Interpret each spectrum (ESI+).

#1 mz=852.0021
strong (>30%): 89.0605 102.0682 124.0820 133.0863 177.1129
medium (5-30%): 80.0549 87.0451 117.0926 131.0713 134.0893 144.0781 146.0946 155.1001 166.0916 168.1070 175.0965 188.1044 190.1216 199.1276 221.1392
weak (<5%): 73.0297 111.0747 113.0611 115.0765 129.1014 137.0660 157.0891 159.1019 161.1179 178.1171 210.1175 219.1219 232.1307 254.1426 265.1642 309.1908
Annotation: Low-mass fragments fit 131.0713 C6H11O3+, 89.0605 C4H9O2+, 87.0451 C4H7O2+. Commonly read as 89.0605 (polyethylene glycol unit), though other structures fit. tR 288 s.

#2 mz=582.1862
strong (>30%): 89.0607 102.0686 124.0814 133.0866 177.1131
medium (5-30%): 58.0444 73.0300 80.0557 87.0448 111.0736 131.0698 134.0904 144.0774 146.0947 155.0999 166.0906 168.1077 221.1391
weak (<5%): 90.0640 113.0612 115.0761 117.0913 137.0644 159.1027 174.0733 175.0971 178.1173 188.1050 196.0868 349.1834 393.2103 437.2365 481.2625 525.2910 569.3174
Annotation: Low-mass fragments fit 89.0607 C4H9O2+, 87.0448 C4H7O2+. Commonly read as 89.0607 (polyethylene glycol unit), though other structures fit. tR 290 s.

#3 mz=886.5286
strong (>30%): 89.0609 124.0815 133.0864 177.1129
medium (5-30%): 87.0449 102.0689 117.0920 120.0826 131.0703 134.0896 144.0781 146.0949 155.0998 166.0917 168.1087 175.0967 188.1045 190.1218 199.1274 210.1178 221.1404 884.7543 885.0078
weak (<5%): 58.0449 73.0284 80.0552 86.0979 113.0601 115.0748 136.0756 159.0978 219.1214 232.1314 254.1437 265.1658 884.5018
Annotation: Low-mass fragments fit 117.0920 C6H13O2+, 87.0449 C4H7O2+. tR 290 s.

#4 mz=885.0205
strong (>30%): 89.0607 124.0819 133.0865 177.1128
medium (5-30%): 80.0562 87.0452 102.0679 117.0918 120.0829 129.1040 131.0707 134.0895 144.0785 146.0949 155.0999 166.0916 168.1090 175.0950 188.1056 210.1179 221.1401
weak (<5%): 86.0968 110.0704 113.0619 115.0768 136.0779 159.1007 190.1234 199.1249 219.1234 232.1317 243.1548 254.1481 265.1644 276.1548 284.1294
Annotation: Low-mass fragments fit 131.0707 C6H11O3+, 117.0918 C6H13O2+, 89.0607 C4H9O2+. Commonly read as 89.0607 (polyethylene glycol unit), though other structures fit. tR 290 s.

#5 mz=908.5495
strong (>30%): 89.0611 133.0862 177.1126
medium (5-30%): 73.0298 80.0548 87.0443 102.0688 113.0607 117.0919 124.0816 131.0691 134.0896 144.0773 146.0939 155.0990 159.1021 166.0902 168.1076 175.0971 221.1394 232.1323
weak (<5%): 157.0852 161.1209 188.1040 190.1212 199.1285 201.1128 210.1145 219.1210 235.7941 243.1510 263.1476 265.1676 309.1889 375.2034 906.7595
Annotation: Low-mass fragments fit 159.1021 C8H15O3+, 117.0919 C6H13O2+, 113.0607 C6H9O2+, 87.0443 C4H7O2+. tR 291 s.

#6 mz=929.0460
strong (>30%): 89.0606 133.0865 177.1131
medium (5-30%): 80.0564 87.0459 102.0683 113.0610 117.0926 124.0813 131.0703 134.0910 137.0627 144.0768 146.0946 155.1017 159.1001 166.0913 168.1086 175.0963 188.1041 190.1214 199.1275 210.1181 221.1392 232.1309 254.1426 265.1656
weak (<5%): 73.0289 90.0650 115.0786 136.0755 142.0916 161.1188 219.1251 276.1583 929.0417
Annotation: Low-mass fragments fit 89.0606 C4H9O2+. Commonly read as 89.0606 (polyethylene glycol unit), though other structures fit. tR 291 s.

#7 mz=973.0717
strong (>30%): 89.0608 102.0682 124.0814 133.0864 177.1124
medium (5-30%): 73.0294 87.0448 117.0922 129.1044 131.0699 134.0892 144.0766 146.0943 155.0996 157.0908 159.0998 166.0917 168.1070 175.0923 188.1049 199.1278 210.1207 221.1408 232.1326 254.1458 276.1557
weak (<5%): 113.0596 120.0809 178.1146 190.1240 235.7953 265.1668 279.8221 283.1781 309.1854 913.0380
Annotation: Low-mass fragments fit 117.0922 C6H13O2+, 89.0608 C4H9O2+, 87.0448 C4H7O2+, 73.0294 C3H5O2+. Commonly read as 89.0608 (polyethylene glycol unit), though other structures fit. tR 293 s.

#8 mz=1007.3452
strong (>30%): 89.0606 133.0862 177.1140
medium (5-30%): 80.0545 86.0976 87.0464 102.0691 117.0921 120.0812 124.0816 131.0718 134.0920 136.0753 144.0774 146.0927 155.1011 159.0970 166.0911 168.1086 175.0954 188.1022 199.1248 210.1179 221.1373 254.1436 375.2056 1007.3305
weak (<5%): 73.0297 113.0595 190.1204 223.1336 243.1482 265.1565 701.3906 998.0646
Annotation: Low-mass fragments fit 146.0927 C5H12N3O2+, 120.0812 C8H10N+, 117.0921 C6H13O2+, 89.0606 C4H9O2+. Commonly read as 89.0606 (polyethylene glycol unit), though other structures fit. tR 294 s.

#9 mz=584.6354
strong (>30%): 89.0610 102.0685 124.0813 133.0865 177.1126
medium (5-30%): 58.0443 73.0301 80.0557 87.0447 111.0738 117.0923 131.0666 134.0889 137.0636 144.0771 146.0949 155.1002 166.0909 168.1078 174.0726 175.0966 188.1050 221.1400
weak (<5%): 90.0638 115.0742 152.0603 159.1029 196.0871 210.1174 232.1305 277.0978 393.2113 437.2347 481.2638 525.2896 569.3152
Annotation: Low-mass fragments fit 87.0447 C4H7O2+. tR 296 s.

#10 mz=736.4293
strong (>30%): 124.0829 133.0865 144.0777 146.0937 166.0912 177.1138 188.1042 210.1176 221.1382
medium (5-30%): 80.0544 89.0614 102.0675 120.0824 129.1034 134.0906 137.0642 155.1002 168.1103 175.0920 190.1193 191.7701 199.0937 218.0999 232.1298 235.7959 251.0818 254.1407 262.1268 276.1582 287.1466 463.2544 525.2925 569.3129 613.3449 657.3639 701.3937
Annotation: Mass differences fit H2O + NH3 to 701.3937. Low-mass fragments fit 129.1034 C6H13N2O+. tR 296 s.

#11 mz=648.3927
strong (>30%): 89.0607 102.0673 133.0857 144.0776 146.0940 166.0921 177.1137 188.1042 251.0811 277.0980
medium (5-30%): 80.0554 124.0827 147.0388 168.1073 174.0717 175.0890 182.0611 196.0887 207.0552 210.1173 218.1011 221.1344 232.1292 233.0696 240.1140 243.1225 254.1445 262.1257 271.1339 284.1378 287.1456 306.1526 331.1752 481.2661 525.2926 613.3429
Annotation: Low-mass fragments fit 89.0607 C4H9O2+. Commonly read as 89.0607 (polyethylene glycol unit), though other structures fit. tR 296 s.

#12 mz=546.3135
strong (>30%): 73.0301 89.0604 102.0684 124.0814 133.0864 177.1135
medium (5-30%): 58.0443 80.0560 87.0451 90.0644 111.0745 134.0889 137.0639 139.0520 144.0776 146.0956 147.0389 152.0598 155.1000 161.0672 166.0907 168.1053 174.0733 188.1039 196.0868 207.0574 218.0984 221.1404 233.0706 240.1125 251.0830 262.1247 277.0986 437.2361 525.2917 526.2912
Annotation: Low-mass fragments fit 89.0604 C4H9O2+, 87.0451 C4H7O2+. Commonly read as 89.0604 (polyethylene glycol unit), though other structures fit. tR 296 s.

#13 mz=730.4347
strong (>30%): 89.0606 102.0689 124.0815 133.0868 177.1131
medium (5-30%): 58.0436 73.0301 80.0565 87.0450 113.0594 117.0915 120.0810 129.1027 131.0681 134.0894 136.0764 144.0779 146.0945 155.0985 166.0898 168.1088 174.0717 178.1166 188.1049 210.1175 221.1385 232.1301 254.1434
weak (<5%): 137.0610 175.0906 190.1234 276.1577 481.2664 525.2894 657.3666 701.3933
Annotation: Low-mass fragments fit 136.0764 C8H10NO+, 129.1027 C6H13N2O+, 120.0810 C8H10N+, 117.0915 C6H13O2+, 89.0606 C4H9O2+, 87.0450 C4H7O2+. Commonly read as 89.0606 (polyethylene glycol unit), though other structures fit. tR 297 s.

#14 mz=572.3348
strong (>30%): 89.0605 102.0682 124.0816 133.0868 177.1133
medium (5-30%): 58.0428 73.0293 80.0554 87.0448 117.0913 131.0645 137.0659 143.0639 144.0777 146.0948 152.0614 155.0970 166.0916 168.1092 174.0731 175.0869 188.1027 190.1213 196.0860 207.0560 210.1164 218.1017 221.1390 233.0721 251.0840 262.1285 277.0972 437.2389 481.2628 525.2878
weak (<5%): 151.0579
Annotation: Low-mass fragments fit 117.0913 C6H13O2+, 89.0605 C4H9O2+, 87.0448 C4H7O2+, 73.0293 C3H5O2+. Commonly read as 89.0605 (polyethylene glycol unit), though other structures fit. tR 298 s.

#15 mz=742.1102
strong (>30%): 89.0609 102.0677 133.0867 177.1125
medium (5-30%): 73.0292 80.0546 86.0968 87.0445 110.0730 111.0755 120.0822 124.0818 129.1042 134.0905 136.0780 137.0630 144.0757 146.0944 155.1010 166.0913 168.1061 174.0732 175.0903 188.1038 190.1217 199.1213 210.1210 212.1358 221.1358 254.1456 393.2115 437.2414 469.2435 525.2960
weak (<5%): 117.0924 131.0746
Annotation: Low-mass fragments fit 87.0445 C4H7O2+, 86.0968 C5H12N+, 73.0292 C3H5O2+. tR 298 s.

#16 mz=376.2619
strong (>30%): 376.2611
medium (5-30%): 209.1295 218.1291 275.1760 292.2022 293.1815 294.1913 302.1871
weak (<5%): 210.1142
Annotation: Tentatively CC(C)(C)C(=O)Nc1cc(NC(=O)C(C)(C)C)cc(NC(=O)C(C)(C)C)c1 (C21H33N3O3, [M+H]+). (p = 0.54). tR 324 s.
Candidates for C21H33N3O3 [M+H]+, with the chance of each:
  0.54 CC(C)(C)C(=O)Nc1cc(NC(=O)C(C)(C)C)cc(NC(=O)C(C)(C)C)c1
  0.10 N-[3,5-bis(2-methylbutanoylamino)phenyl]-2-methylbutanamide, CCC(C)C(=O)Nc1cc(NC(=O)C(C)CC)cc(NC(=O)C(C)CC)c1
  0.03 CC(C)(C)C(=O)Nc1ccc(NC(=O)C(C)(C)C)c(NC(=O)C(C)(C)C)c1
  0.33 none of these
Fragment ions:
  376.2611 C21H34N3O3+ (precursor)
  302.1871 C17H24N3O2+ loss of C4H10O
  275.1760 C16H23N2O2+ loss of C5H11NO
  218.1291 C12H16N3O+ loss of C9H18O2
  210.1142 C11H16NO3+ loss of C10H18N2
  209.1295 C11H17N2O2+ loss of C10H17NO

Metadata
Sample origin: Homo sapiens
Instrument: impact
Study design: Metabolomics of intestinal biopsies from people with inflammatory bowel disease (IBD), sampled at several time points. Runs include blanks, solvent tests, standard mixes and a pooled QC alongside the biopsy samples.
This injection: material: intestinal biopsy; clinical group: inflammatory bowel disease
MassIVE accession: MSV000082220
